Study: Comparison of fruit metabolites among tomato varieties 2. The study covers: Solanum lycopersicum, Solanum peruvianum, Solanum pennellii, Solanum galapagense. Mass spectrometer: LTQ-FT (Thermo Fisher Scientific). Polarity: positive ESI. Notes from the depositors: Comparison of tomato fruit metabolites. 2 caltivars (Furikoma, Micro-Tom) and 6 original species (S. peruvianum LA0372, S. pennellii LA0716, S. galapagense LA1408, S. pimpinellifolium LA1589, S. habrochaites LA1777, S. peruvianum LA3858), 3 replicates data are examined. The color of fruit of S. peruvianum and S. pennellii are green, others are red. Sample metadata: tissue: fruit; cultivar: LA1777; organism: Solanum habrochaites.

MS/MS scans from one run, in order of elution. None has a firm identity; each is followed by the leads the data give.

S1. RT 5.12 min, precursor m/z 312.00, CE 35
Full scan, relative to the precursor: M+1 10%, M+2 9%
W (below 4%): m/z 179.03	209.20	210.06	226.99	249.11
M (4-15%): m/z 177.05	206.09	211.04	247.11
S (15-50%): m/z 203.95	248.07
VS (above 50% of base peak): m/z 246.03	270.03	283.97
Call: Likely inorganic or metal-containing ion. This scan alone may not settle the call. (p = 0.78)

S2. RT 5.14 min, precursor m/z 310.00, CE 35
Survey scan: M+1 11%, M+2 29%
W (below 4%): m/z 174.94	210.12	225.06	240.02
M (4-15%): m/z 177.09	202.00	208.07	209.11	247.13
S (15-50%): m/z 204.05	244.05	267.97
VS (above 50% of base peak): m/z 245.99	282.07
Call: Likely inorganic or metal-containing ion. This scan alone may not settle the call. (p = 0.78)

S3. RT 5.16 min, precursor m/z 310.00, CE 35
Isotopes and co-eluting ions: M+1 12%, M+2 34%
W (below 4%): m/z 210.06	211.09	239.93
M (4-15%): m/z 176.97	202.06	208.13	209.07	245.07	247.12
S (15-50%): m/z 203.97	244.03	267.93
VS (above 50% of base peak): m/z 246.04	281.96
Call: Likely inorganic or metal-containing ion. (p = 0.80)

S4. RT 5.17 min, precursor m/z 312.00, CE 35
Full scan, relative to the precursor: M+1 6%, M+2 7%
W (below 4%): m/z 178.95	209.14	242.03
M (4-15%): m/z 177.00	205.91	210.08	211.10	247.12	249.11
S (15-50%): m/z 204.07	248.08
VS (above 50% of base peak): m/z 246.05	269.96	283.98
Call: Likely inorganic or metal-containing ion. This scan alone may not settle the call. (p = 0.78)

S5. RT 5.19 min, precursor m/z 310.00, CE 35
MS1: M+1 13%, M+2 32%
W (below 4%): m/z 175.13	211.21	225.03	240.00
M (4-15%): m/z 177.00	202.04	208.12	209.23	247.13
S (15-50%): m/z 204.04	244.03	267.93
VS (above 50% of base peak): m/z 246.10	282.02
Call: Likely inorganic or metal-containing ion. This scan alone may not settle the call. (p = 0.78)

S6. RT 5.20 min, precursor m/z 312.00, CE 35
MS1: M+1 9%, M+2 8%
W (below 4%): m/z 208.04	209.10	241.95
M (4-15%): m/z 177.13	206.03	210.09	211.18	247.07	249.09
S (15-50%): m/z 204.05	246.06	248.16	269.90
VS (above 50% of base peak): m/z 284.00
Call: Likely inorganic or metal-containing ion. This scan alone may not settle the call. (p = 0.78)

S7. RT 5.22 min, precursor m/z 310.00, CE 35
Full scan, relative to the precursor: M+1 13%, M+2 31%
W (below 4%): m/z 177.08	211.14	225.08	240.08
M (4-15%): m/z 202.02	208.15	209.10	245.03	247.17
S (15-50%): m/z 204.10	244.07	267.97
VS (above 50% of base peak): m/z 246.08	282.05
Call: Likely inorganic or metal-containing ion. This scan alone may not settle the call. (p = 0.78)

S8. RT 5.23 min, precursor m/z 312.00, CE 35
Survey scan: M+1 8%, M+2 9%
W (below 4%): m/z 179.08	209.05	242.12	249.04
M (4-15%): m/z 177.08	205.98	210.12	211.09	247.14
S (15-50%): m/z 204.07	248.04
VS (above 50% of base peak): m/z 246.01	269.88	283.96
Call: Likely inorganic or metal-containing ion. This scan alone may not settle the call. (p = 0.78)

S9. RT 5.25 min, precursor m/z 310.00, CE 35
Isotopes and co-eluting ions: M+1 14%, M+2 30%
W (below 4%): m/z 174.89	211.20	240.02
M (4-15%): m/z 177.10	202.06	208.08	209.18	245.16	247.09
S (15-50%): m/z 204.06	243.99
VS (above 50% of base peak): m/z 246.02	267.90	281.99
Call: Likely inorganic or metal-containing ion. This scan alone may not settle the call. (p = 0.78)

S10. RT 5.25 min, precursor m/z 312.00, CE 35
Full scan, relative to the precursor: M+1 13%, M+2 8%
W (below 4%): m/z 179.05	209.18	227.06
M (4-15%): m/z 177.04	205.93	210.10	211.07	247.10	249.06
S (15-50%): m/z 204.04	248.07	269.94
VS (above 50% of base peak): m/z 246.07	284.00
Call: Likely inorganic or metal-containing ion. This scan alone may not settle the call. (p = 0.78)

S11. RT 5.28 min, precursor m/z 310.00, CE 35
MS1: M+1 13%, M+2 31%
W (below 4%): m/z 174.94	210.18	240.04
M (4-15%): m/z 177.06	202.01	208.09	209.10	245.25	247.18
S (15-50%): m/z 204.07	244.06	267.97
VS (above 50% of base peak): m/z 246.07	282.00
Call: Likely inorganic or metal-containing ion. This scan alone may not settle the call. (p = 0.78)

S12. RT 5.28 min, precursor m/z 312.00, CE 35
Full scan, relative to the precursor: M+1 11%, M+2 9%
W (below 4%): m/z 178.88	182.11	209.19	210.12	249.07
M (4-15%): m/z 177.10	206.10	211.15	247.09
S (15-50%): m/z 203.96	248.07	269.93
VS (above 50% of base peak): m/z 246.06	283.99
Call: Likely inorganic or metal-containing ion. This scan alone may not settle the call. (p = 0.78)

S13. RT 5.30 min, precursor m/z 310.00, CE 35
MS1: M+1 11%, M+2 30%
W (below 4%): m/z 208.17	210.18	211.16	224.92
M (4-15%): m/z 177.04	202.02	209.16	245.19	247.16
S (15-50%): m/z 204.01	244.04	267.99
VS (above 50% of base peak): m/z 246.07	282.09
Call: Likely inorganic or metal-containing ion. This scan alone may not settle the call. (p = 0.78)

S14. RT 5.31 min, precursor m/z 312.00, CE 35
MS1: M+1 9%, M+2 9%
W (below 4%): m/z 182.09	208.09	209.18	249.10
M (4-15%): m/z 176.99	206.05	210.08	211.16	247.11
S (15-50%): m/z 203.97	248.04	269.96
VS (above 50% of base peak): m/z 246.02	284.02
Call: Likely inorganic or metal-containing ion. This scan alone may not settle the call. (p = 0.78)

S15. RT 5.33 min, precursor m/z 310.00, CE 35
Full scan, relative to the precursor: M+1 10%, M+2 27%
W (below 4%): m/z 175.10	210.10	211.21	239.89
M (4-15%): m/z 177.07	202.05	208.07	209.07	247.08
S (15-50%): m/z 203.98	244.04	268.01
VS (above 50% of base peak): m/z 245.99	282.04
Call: Likely inorganic or metal-containing ion. This scan alone may not settle the call. (p = 0.78)
